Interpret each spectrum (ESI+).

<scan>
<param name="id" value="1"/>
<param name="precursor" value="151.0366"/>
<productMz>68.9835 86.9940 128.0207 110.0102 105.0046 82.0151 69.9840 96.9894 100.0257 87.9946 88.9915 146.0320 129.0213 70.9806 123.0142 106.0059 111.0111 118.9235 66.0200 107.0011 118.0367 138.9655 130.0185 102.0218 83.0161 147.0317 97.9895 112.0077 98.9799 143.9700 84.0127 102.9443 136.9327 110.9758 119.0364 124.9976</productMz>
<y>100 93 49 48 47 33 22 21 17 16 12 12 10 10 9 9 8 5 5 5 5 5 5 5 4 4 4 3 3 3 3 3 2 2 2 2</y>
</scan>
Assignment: Likely magnesium adduct ion: MgC5H7N2O2+. Confidence 0.53. RT = 11 s

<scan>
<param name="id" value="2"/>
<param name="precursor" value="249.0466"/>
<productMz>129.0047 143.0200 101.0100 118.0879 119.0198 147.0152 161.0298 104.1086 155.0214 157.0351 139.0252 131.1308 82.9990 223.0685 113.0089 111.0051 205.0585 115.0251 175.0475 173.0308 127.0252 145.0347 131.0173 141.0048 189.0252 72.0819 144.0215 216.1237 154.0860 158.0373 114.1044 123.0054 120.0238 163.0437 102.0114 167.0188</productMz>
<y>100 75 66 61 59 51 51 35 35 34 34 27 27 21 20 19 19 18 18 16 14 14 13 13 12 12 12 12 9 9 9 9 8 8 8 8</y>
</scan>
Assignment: Losses from the precursor: C2H4O2 to 189.0252, C2H2O3 to 175.0475. RT = 13 s

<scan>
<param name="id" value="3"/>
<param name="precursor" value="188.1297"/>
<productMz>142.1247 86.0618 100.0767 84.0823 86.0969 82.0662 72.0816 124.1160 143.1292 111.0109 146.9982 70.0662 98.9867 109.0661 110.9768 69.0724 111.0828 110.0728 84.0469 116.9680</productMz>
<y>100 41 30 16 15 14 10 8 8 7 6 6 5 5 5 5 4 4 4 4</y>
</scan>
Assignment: Likely 4-methyl-2-(2-oxopropylamino)pentanoic acid, CC(=O)CNC(CC(C)C)C(=O)O or a close isomer (C9H17NO3, [M+H]+). Confidence 0.72. RT = 27 s.
Peak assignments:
- 142.1247: C8H16NO+ (CH2O2 lost)
- 109.0661: C7H9O+ (C2H9NO2 lost)
- 100.0767: C5H10NO+ (C4H8O2 lost)
- 86.0969: C5H12N+
- 86.0618: C4H8NO+
- 84.0823: C5H10N+
- 82.0662: C5H8N+
- 72.0816: C4H10N+
- 70.0662: C4H8N+
Chance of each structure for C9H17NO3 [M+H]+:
- 4-methyl-2-(2-oxopropylamino)pentanoic acid, CC(=O)CNC(CC(C)C)C(=O)O (0.72)
- CC(C)CC(NC(C)C=O)C(=O)O (0.06)
- something else (0.22)

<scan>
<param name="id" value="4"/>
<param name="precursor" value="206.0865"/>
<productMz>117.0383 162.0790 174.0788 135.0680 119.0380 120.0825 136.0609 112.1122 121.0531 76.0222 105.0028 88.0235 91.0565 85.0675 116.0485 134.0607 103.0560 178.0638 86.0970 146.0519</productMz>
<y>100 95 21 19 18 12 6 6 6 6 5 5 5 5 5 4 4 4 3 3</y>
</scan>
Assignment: Small ions: 112.1122 C7H14N+. RT = 28 s

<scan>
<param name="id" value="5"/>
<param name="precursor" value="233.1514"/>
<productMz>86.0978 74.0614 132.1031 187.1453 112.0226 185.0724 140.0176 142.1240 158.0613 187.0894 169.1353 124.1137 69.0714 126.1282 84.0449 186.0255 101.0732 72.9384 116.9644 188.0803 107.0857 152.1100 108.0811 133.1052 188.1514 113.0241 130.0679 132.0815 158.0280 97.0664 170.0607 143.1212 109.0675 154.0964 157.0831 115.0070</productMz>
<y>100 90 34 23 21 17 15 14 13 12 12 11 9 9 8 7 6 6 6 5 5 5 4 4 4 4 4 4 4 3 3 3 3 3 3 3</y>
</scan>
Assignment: [M+H]+ of C10H20N2O4; a weak lead is Threonylleucine, CC(C)CC(NC(=O)C(N)C(C)O)C(=O)O or something close to it. Confidence 0.60. RT = 34 s.
Peak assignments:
- 187.1453: C9H19N2O2+ (CH2O2 lost)
- 169.1353: C9H17N2O+ (CH2O2 + H2O lost)
- 142.1240: C8H16NO+ (C2H5NO3 lost)
- 132.1031: C6H14NO2+
- 126.1282: C8H16N+
- 124.1137: C8H14N+
- 108.0811: C7H10N+
- 107.0857: C8H11+
- 86.0978: C5H12N+
- 84.0449: C4H6NO+
- 74.0614: C3H8NO+
- 69.0714: C5H9+
Chance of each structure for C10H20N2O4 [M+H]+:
- Threonylleucine, CC(C)CC(NC(=O)C(N)C(C)O)C(=O)O (0.47)
- Thr-Ile, CCC(C)C(NC(=O)C(N)C(C)O)C(=O)O (0.07)
- something else (0.46)

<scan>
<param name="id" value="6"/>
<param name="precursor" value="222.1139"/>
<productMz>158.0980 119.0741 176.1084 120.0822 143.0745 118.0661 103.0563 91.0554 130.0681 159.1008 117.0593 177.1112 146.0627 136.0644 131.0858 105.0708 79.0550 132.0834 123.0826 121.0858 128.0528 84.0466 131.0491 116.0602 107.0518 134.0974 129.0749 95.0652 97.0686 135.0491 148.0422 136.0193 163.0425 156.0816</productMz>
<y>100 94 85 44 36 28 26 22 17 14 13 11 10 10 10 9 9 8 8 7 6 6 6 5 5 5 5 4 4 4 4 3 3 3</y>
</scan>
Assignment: Tentatively 2-(2-oxopropylamino)-3-phenylpropanoic acid, CC(=O)CNC(Cc1ccccc1)C(=O)O (C12H15NO3, [M+H]+). Confidence 0.62. RT = 44 s.
Peak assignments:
- 176.1084: C11H14NO+ (CH2O2 lost)
- 158.0980: C11H12N+ (CH2O2 + H2O lost)
- 143.0745: C10H9N+•
- 134.0974: C9H12N+ (C3H4O3 lost)
- 131.0858: C10H11+ (C2H5NO3 lost)
- 123.0826: C8H11O+ (C4H5NO2 lost)
- 120.0822: C8H10N+
- 119.0741: C8H9N+•
- 118.0661: C8H8N+
- 117.0593: C8H7N+•
- 105.0708: C8H9+
- 103.0563: C8H7+
- 91.0554: C7H7+
- 79.0550: C6H7+
Chance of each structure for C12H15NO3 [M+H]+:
- 2-(2-oxopropylamino)-3-phenylpropanoic acid, CC(=O)CNC(Cc1ccccc1)C(=O)O (0.62)
- something else (0.38)

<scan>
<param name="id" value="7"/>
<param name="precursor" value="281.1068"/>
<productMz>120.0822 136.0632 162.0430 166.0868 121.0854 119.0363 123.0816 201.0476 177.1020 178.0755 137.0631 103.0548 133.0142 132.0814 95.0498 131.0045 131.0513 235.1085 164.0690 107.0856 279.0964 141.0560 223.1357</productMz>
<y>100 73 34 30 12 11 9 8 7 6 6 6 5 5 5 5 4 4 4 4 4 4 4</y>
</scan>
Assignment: Small ions: 132.0814 C9H10N+, 120.0822 C8H10N+, 103.0548 C8H7+. RT = 67 s

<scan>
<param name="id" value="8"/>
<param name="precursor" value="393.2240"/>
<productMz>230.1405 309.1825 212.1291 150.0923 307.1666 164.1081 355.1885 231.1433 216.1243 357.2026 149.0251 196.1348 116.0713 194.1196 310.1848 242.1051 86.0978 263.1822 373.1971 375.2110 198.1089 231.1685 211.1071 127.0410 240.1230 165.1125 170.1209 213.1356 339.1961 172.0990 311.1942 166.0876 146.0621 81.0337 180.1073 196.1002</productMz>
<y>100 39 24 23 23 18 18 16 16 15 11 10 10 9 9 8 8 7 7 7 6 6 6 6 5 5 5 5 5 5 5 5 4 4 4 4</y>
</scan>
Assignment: Likely formula C17H32N2O8 ([M+H]+, ion C17H33N2O8+). Confidence 0.89. RT = 67 s.
Peak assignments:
- 339.1961: C17H27N2O5+ (3 H2O lost)
- 309.1825: C16H25N2O4+ (CH8O4 lost)
- 307.1666: C16H23N2O4+ (CH10O4 lost)
- 230.1405: C11H20NO4+
- 216.1243: C10H18NO4+
- 212.1291: C11H18NO3+
- 196.1348: C11H18NO2+
- 194.1196: C11H16NO2+
- 172.0990: C8H14NO3+
- 166.0876: C9H12NO2+
- 164.1081: C10H14NO+
- 150.0923: C9H12NO+
- 149.0251: C8H5O3+
- 146.0621: C9H8NO+
- 127.0410: C6H7O3+
- 116.0713: C5H10NO2+
- 86.0978: C5H12N+
- 81.0337: C5H5O+

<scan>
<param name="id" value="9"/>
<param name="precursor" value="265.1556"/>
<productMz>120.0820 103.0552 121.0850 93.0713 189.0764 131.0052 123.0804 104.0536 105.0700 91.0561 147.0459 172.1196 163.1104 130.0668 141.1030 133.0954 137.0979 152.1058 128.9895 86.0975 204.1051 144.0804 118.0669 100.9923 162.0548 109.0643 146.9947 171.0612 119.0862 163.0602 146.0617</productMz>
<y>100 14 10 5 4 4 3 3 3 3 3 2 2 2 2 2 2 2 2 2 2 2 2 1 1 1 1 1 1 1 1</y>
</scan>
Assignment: [M+H]+ of C14H20N2O3; a weak lead is Phenylalanylvaline, CC(C)C(NC(=O)C(N)Cc1ccccc1)C(=O)O or something close to it. Confidence 0.64. RT = 102 s.
Peak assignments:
- 120.0820: C8H10N+
- 103.0552: C8H7+
- 93.0713: C7H9+
Chance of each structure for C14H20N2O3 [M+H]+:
- Phenylalanylvaline, CC(C)C(NC(=O)C(N)Cc1ccccc1)C(=O)O (0.64)
- something else (0.36)

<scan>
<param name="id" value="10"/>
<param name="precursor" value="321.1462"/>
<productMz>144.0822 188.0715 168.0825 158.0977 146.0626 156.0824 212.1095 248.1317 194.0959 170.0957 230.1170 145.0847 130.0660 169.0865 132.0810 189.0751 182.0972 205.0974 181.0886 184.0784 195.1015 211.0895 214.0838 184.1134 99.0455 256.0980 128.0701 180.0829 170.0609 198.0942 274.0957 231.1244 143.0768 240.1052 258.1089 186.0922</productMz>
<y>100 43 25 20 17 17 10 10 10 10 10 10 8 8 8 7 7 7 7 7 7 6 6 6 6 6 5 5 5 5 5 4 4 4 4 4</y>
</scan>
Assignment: Likely formula C16H20N2O5 ([M+H]+, ion C16H21N2O5+). Confidence 0.87. RT = 104 s.
Peak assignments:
- 256.0980: C15H14NO3+ (CH7NO2 lost)
- 248.1317: C14H18NO3+ (C2H3NO2 lost)
- 240.1052: C15H14NO2+ (CH7NO3 lost)
- 212.1095: C14H14NO+
- 211.0895: C13H11N2O+
- 198.0942: C13H12NO+
- 194.0959: C11H14O3+•
- 188.0715: C11H10NO2+
- 186.0922: C12H12NO+
- 184.1134: C13H14N+
- 184.0784: C12H10NO+
- 182.0972: C13H12N+
- 181.0886: C10H13O3+
- 180.0829: C13H10N+
- 170.0609: C11H8NO+
- 168.0825: C12H10N+
- 158.0977: C11H12N+
- 156.0824: C11H10N+
- 144.0822: C10H10N+
- 132.0810: C9H10N+
- 130.0660: C9H8N+
- 99.0455: C5H7O2+
Chance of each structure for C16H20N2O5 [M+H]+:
- O=C(O)C1Cc2c([nH]c3ccccc23)C(CC(O)C(O)CO)N1 (in silico) (0.19)
- something else (0.81)

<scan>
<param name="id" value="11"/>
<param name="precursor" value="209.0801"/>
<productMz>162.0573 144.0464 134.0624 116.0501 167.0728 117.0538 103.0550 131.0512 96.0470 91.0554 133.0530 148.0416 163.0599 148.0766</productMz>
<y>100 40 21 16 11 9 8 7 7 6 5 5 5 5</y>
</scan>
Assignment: Small ions: 116.0501 C8H6N+, 103.0550 C8H7+, 91.0554 C7H7+. RT = 114 s

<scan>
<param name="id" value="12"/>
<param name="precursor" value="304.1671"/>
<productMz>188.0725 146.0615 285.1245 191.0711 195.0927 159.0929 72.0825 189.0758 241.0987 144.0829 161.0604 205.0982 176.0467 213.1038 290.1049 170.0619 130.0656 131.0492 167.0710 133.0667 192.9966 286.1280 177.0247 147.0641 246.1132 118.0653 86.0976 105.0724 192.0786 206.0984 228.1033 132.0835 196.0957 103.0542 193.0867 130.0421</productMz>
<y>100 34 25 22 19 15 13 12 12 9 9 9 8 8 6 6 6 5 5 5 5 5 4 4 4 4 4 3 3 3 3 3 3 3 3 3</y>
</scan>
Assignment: [M+H]+ of C16H21N3O3; a weak lead is Val-trp, CC(C)C(N)C(=O)NC(Cc1c[nH]c2ccccc12)C(=O)O or something close to it. Confidence 0.51. RT = 179 s.
Peak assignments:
- 241.0987: C14H13N2O2+ (C2H9NO lost)
- 213.1038: C13H13N2O+ (C3H9NO2 lost)
- 205.0982: C11H13N2O2+ (C5H9NO lost)
- 195.0927: C13H11N2+
- 191.0711: C11H11O3+
- 188.0725: C11H10NO2+
- 176.0467: C8H6N3O2+
- 170.0619: C11H8NO+
- 167.0710: C9H11O3+
- 161.0604: C10H9O2+
- 159.0929: C10H11N2+
- 146.0615: C9H8NO+
- 144.0829: C10H10N+
- 133.0667: C9H9O+
- 130.0656: C9H8N+
- 72.0825: C4H10N+
Chance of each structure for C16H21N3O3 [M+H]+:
- Val-trp, CC(C)C(N)C(=O)NC(Cc1c[nH]c2ccccc12)C(=O)O (0.51)
- something else (0.49)

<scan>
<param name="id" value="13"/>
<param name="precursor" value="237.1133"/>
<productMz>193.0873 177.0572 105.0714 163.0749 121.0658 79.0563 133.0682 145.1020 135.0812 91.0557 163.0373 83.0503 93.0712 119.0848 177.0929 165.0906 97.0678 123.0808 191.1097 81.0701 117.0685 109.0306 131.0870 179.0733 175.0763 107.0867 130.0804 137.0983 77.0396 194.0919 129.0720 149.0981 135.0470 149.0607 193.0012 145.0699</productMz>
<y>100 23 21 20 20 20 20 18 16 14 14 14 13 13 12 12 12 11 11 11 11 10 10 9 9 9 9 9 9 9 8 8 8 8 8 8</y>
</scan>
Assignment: Likely formula C13H16O4 ([M+H]+, ion C13H17O4+). Confidence 0.82. RT = 183 s.
Peak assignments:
- 193.0873: C11H13O3+ (C2H4O lost)
- 191.1097: C12H15O2+ (CH2O2 lost)
- 177.0929: C11H13O2+ (C2H4O2 lost)
- 177.0572: C10H9O3+ (C3H8O lost)
- 175.0763: C11H11O2+ (C2H6O2 lost)
- 149.0981: C10H13O+ (C3H4O3 lost)
- 149.0607: C9H9O2+ (C4H8O2 lost)
- 145.1020: C11H13+ (C2H4O4 lost)
- 137.0983: C9H13O+
- 135.0812: C9H11O+
- 131.0870: C10H11+
- 129.0720: C10H9+
- 123.0808: C8H11O+
- 121.0658: C8H9O+
- 109.0306: C6H5O2+
- 107.0867: C8H11+
- 105.0714: C8H9+
- 93.0712: C7H9+
- 91.0557: C7H7+
- 83.0503: C5H7O+
- 81.0701: C6H9+
- 77.0396: C6H5+

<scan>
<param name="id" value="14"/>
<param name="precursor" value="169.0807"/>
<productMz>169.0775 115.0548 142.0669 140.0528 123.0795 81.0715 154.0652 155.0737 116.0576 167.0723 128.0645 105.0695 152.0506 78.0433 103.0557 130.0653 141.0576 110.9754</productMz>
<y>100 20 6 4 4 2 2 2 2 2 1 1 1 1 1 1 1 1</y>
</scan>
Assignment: Small ions: 81.0715 C6H9+. RT = 191 s

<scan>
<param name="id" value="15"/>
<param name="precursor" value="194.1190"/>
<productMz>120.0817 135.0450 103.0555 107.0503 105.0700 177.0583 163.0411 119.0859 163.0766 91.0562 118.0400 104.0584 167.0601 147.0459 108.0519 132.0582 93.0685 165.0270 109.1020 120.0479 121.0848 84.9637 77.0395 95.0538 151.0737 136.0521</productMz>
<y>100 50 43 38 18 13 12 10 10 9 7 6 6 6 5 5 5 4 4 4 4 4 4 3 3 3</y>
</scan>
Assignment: Tentatively Ethyl L-phenylalanate, CCOC(=O)C(N)Cc1ccccc1 (C11H15NO2, [M+H]+). Confidence 0.59. RT = 193 s.
Peak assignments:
- 163.0766: C10H11O2+ (CH5N lost)
- 135.0450: C8H7O2+ (C3H9N lost)
- 120.0817: C8H10N+ (C3H6O2 lost)
- 119.0859: C9H11+ (C2H5NO2 lost)
- 109.1020: C8H13+ (C3H3NO2 lost)
- 107.0503: C7H7O+ (C4H9NO lost)
- 105.0700: C8H9+ (C3H7NO2 lost)
- 103.0555: C8H7+ (C3H9NO2 lost)
- 91.0562: C7H7+
Chance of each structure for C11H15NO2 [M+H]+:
- Ethyl L-phenylalanate, CCOC(=O)C(N)Cc1ccccc1 (0.59)
- something else (0.41)

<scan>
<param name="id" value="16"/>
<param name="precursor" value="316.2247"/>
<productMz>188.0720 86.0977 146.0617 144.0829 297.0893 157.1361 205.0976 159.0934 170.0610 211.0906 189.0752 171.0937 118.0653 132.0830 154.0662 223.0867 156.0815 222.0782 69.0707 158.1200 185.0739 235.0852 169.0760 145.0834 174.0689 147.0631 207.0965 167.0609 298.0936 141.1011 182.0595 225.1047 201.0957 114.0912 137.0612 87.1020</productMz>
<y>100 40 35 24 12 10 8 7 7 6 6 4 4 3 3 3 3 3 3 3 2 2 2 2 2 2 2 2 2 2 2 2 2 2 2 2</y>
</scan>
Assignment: Best ion formula, uncertain: C15H30N3O4+. Some main peaks are unassigned, so the spectrum may be mixed. RT = 208 s

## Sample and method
Organism: Zea mays
Acquired on: maXis
Preparation in this study: Foodomics extraction protocol for silage samples; LC-MS on a maXis QTOF instrument.
This injection: treatment: after ensiling; material: corn silage
Title: Corn silage samples 2017-2018
Tags: silage, fermented
